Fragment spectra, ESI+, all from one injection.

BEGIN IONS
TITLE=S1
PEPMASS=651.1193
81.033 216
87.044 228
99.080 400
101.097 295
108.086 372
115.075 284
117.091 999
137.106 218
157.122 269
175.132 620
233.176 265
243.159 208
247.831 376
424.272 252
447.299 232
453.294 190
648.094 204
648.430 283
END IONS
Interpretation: Low-mass fragments fit 137.106 C8H13N2+, 117.091 C6H13O2+, 99.080 C6H11O+, 87.044 C4H7O2+. tR 9.0 min.

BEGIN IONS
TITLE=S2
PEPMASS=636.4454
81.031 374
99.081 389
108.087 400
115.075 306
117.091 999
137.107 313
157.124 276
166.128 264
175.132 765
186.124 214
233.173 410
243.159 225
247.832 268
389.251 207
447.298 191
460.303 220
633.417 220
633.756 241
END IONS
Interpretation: Low-mass fragments fit 137.107 C8H13N2+, 117.091 C6H13O2+, 115.075 C6H11O2+, 99.081 C6H11O+. tR 9.1 min.

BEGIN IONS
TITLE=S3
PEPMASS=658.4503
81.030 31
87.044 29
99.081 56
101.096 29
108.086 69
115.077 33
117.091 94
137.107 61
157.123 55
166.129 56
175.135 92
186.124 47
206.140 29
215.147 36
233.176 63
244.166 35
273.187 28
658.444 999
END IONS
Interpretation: Low-mass fragments fit 157.123 C9H17O2+, 137.107 C8H13N2+, 117.091 C6H13O2+, 101.096 C6H13O+, 99.081 C6H11O+, 87.044 C4H7O2+. tR 9.0 min.

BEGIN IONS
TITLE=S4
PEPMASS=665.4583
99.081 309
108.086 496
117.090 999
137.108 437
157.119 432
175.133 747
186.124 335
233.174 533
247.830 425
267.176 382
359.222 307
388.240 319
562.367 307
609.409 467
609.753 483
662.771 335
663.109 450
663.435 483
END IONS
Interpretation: Low-mass fragments fit 137.108 C8H13N2+, 99.081 C6H11O+. tR 9.0 min.

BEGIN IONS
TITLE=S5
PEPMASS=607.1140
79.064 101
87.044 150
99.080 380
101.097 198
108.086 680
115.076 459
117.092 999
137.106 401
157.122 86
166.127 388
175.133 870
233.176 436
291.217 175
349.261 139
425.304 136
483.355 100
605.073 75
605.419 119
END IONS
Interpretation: Low-mass fragments fit 157.122 C9H17O2+, 115.076 C6H11O2+, 99.080 C6H11O+, 87.044 C4H7O2+. tR 9.2 min.

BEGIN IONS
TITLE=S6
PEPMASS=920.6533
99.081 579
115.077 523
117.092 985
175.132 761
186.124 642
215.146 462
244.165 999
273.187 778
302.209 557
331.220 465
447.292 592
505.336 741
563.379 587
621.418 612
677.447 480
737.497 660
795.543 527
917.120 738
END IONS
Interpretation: Low-mass fragments fit 99.081 C6H11O+. tR 9.1 min.

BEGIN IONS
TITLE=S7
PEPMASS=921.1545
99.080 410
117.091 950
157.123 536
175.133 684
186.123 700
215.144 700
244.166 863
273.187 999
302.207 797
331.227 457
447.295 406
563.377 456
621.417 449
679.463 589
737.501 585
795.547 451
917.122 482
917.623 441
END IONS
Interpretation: Low-mass fragments fit 157.123 C9H17O2+, 117.091 C6H13O2+, 99.080 C6H11O+. tR 9.2 min.

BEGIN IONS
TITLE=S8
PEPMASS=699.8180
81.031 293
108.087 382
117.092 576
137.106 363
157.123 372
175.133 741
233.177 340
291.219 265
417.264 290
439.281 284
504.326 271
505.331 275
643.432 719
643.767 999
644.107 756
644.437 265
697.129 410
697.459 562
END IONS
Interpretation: Low-mass fragments fit 157.123 C9H17O2+, 137.106 C8H13N2+. tR 9.1 min.

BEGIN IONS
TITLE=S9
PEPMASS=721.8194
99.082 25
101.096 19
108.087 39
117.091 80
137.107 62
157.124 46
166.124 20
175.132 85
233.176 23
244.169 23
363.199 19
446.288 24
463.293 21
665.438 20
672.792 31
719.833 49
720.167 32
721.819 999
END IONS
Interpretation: Low-mass fragments fit 137.107 C8H13N2+, 117.091 C6H13O2+, 101.096 C6H13O+. tR 9.1 min.

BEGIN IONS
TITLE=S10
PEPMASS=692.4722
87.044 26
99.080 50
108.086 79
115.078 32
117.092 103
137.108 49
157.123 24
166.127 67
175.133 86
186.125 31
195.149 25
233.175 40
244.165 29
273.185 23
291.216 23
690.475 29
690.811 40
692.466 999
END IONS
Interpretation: Low-mass fragments fit 87.044 C4H7O2+. tR 9.1 min.

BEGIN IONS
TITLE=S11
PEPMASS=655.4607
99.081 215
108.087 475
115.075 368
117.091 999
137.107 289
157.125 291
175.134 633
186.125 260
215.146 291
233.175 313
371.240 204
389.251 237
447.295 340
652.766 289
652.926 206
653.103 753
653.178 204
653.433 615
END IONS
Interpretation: Low-mass fragments fit 137.107 C8H13N2+, 117.091 C6H13O2+, 115.075 C6H11O2+, 99.081 C6H11O+. tR 9.2 min.

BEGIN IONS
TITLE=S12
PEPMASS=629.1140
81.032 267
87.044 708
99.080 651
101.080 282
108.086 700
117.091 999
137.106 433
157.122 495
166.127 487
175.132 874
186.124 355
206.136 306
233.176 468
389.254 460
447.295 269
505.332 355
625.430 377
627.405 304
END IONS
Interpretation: Low-mass fragments fit 117.091 C6H13O2+, 99.080 C6H11O+, 87.044 C4H7O2+. tR 9.1 min.

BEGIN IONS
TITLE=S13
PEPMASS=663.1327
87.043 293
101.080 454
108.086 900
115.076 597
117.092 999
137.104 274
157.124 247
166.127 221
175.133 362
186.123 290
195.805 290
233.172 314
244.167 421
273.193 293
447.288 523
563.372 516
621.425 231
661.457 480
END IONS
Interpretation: Low-mass fragments fit 115.076 C6H11O2+. tR 9.2 min.

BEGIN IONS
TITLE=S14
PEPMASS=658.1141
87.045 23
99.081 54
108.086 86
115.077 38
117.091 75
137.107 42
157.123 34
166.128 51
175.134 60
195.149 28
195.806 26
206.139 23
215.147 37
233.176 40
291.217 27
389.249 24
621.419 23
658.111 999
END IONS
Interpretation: Low-mass fragments fit 137.107 C8H13N2+, 117.091 C6H13O2+, 99.081 C6H11O+. tR 9.0 min.

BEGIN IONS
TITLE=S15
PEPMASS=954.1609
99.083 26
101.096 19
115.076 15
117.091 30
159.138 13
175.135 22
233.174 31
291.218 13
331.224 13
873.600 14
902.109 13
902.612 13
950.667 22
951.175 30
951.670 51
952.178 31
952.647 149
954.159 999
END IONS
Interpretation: Low-mass fragments fit 159.138 C9H19O2+, 117.091 C6H13O2+, 101.096 C6H13O+. tR 9.1 min.

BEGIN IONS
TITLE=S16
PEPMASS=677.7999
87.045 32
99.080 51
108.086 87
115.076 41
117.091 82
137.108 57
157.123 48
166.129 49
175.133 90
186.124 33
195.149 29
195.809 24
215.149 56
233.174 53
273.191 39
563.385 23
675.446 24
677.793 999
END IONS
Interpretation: Low-mass fragments fit 157.123 C9H17O2+, 137.108 C8H13N2+, 117.091 C6H13O2+, 115.076 C6H11O2+. tR 9.2 min.

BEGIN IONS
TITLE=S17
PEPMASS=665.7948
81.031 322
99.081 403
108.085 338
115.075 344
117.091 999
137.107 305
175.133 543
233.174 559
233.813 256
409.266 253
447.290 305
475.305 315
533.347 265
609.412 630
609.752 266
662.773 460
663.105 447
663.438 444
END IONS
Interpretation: Low-mass fragments fit 137.107 C8H13N2+, 117.091 C6H13O2+, 115.075 C6H11O2+. tR 9.0 min.

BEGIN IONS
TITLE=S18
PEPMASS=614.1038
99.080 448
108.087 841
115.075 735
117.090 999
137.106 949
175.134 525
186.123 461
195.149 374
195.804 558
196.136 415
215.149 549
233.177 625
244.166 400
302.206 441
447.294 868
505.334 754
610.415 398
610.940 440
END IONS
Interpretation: Low-mass fragments fit 137.106 C8H13N2+, 99.080 C6H11O+. tR 9.1 min.

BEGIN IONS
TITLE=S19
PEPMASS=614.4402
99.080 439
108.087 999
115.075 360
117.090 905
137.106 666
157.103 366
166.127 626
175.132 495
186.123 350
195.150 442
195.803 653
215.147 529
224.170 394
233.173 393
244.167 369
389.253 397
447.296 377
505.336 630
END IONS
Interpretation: Low-mass fragments fit 115.075 C6H11O2+, 99.080 C6H11O+. tR 9.2 min.

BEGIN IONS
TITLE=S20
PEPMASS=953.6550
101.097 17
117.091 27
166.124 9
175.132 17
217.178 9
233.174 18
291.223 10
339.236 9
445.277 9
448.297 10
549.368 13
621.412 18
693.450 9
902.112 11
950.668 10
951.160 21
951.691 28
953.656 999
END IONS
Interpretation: Low-mass fragments fit 117.091 C6H13O2+. tR 9.1 min.

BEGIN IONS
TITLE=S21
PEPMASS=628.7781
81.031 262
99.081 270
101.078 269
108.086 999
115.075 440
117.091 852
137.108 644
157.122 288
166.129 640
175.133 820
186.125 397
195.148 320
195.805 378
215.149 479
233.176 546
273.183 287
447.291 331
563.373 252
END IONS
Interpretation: Low-mass fragments fit 157.122 C9H17O2+, 117.091 C6H13O2+, 115.075 C6H11O2+. tR 9.1 min.

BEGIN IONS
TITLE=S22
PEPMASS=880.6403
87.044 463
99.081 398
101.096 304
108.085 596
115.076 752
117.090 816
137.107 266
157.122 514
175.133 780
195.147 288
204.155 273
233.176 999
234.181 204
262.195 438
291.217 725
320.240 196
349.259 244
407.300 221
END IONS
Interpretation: Low-mass fragments fit 137.107 C8H13N2+, 115.076 C6H11O2+, 101.096 C6H13O+, 87.044 C4H7O2+. tR 9.0 min.

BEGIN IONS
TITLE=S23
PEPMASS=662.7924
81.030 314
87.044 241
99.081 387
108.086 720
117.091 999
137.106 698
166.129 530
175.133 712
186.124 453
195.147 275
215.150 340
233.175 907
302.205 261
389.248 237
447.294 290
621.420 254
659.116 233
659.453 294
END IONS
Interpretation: Low-mass fragments fit 117.091 C6H13O2+, 87.044 C4H7O2+. tR 9.2 min.

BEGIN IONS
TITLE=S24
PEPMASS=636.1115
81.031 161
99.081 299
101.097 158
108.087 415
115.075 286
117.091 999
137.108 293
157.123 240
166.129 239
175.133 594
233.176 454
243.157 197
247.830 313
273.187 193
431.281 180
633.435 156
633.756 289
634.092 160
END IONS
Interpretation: Low-mass fragments fit 157.123 C9H17O2+, 137.108 C8H13N2+, 117.091 C6H13O2+, 115.075 C6H11O2+, 101.097 C6H13O+, 99.081 C6H11O+. tR 9.0 min.

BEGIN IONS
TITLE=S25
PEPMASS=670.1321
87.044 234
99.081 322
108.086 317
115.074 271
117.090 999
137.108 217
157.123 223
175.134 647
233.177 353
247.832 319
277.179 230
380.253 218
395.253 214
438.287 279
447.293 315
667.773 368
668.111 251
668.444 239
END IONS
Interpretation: Low-mass fragments fit 157.123 C9H17O2+, 87.044 C4H7O2+. tR 9.2 min.
